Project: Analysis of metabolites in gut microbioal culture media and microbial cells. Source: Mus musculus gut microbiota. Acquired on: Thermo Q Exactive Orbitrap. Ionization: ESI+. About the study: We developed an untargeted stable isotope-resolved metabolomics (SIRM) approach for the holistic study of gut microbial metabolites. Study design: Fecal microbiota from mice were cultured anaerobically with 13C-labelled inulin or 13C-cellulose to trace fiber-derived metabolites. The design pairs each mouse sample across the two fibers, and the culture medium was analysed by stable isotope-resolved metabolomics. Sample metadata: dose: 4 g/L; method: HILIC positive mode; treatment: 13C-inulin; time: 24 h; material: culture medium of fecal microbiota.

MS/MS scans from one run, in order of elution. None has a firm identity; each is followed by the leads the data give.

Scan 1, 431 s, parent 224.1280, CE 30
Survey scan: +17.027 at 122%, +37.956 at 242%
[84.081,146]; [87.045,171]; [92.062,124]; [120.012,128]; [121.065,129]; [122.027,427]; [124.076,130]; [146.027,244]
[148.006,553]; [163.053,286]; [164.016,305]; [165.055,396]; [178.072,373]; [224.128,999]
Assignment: Ion formula probably C12H18NO3+. Some main peaks are unassigned, so the spectrum may be mixed.

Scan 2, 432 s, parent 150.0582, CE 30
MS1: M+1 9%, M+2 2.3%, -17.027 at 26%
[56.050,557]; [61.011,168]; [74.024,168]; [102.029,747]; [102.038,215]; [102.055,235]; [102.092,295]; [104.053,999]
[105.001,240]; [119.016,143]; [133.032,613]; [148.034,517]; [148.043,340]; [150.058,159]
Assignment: [M+H]+ of C5H11NO2S; best candidate, uncertain: Methionine, CSCCC(N)C(=O)O. This spectrum alone may not be enough to confirm it. Confidence 0.59.
Peaks: 150.058 C5H12NO2S+ (precursor); 133.032 C5H9O2S+ (NH3 lost); 119.016 C4H7O2S+ (CH5N lost); 105.001 C3H5O2S+ (C2H7N lost); 104.053 C4H10NS+ (CH2O2 lost); 102.092 C5H12NO+ (OS lost); 102.055 C4H8NO2+ (CH4S lost); 102.038 C4H8NS+ (CH4O2 lost); 74.024 C2H4NO2+ (C3H8S lost); 61.011 C2H5S+ (C3H7NO2 lost); 56.050 C3H6N+ (C2H6O2S lost)
Ranked candidates for C5H11NO2S [M+H]+: Methionine, CSCCC(N)C(=O)O, p=0.59; none of these, p=0.41

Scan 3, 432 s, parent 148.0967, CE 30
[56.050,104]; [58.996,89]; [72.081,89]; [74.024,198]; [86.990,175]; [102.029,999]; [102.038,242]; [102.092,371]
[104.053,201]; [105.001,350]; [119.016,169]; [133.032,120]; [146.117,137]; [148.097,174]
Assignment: Ion formula C6H14NO3+; adduct and structure open. Some main peaks are unassigned, so the spectrum may be mixed. The spectrum may be mixed.

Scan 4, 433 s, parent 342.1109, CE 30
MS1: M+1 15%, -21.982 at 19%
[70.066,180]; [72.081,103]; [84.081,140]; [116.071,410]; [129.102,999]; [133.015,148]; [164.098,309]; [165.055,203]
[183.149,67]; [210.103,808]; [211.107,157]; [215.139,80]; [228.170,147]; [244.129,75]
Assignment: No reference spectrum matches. Candidate ion formulas, none certain: C14H20N3O5S+ (score 0.10, explains 80%). Low-mass fragments fit 116.071 C5H10NO2+, 84.081 C5H10N+, 72.081 C4H10N+, 70.066 C4H8N+. Often a marker: 70.066 (proline immonium); isomers are possible.

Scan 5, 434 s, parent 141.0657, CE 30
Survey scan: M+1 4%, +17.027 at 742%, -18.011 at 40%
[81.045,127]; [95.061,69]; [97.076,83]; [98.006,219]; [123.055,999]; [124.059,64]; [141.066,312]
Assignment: [M+H]+ of C6H8N2O2; best candidate, uncertain: imidazole propionate, O=C(O)CCc1c[nH]cn1. Confidence 0.51.
Peaks: 141.066 C6H9N2O2+ (precursor); 123.055 C6H7N2O+ (H2O lost); 97.076 C5H9N2+ (CO2 lost); 95.061 C5H7N2+ (CH2O2 lost); 81.045 C4H5N2+ (C2H4O2 lost)
Ranked candidates for C6H8N2O2 [M+H]+: imidazole propionate, O=C(O)CCc1c[nH]cn1, p=0.51; 2-(1,2-dihydropyrazin-2-yl)acetic acid, O=C(O)CC1C=NC=CN1, p=0.05; none of these, p=0.44

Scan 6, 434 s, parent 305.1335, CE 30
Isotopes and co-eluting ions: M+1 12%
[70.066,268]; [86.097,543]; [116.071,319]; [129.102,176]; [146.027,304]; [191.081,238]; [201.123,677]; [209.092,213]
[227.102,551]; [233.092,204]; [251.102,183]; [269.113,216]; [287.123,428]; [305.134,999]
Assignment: Tentatively Deoxyfructosazine, OCC(O)C(O)Cc1cnc(C(O)C(O)C(O)CO)cn1 or a related isomer (C12H20N2O7, [M+H]+). Confidence 0.68.
Peaks: 305.134 C12H21N2O7+ (precursor); 287.123 C12H19N2O6+ (H2O lost); 269.113 C12H17N2O5+ (2 H2O lost); 251.102 C12H15N2O4+ (3 H2O lost); 233.092 C12H13N2O3+ (H8O4 lost); 227.102 C10H15N2O4+ (C2H6O3 lost); 209.092 C10H13N2O3+ (C2H8O4 lost); 201.123 C9H17N2O3+; 191.081 C10H11N2O2+; 129.102 C6H13N2O+; 116.071 C5H10NO2+; 86.097 C5H12N+; 70.066 C4H8N+
Ranked candidates for C12H20N2O7 [M+H]+: Deoxyfructosazine, OCC(O)C(O)Cc1cnc(C(O)C(O)C(O)CO)cn1, p=0.11; OCC(O)C(O)Cc1cncc(C(O)C(O)C(O)CO)n1, p=0.10; none of these, p=0.79

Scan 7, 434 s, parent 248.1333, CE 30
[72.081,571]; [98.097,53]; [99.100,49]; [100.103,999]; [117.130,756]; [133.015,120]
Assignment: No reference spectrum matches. No confident formula. Low-mass fragments fit 98.097 C6H12N+, 72.081 C4H10N+.

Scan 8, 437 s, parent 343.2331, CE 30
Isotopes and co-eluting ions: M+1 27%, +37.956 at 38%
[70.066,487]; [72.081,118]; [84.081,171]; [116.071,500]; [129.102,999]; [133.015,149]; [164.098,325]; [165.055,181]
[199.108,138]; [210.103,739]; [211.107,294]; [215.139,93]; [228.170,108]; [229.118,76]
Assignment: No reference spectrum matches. Candidate ion formulas, none certain: C16H31N4O4+ (score 0.27, explains 81%). Low-mass fragments fit 116.071 C5H10NO2+, 84.081 C5H10N+, 72.081 C4H10N+, 70.066 C4H8N+. Often a marker: 84.081 (lysine or pipecolate immonium), 70.066 (proline immonium); isomers are possible.
